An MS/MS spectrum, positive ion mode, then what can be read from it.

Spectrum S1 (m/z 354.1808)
119.060 (14) C7H7N2+
136.075 (13) C8H10NO+
164.071 (18) C9H10NO2+
166.085 (8) C9H12NO2+
180.101 (8)
182.117 (11) C10H16NO2+
236.035 (58)
238.109 (12)
249.101 (29) C16H13N2O+
250.109 (36)
251.115 (11) C16H15N2O+
277.097 (13) C17H13N2O2+ loss of C3H11NO
278.105 (20)
281.126 (23) C17H17N2O2+ loss of C3H7NO
309.124 (100) C18H17N2O3+ loss of C2H7N
310.126 (24)
321.105 (10)
354.181 (11) C20H24N3O3+ (precursor)
Result: Ion formula probably C20H24N3O3+. (p = 0.51). It comes off at 5.2 min.
Ranked candidates for C20H23N3O3 [M+H]+: COc1cc(-c2cn(C)c(=O)c3cnccc23)c(OC)cc1CN(C)C, p=30%; COc1cc(-c2cn(C)c(=O)c3cnccc23)cc(OC)c1CN(C)C, p=5%; not listed, p=65%

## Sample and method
Listed for the study as a whole: Homo sapiens, Rattus norvegicus
MS platform: maXis
Preparation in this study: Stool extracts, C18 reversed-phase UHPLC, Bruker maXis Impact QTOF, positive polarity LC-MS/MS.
Material: stool
Method: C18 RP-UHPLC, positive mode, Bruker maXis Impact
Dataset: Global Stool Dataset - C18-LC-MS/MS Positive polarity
Keywords: Stool
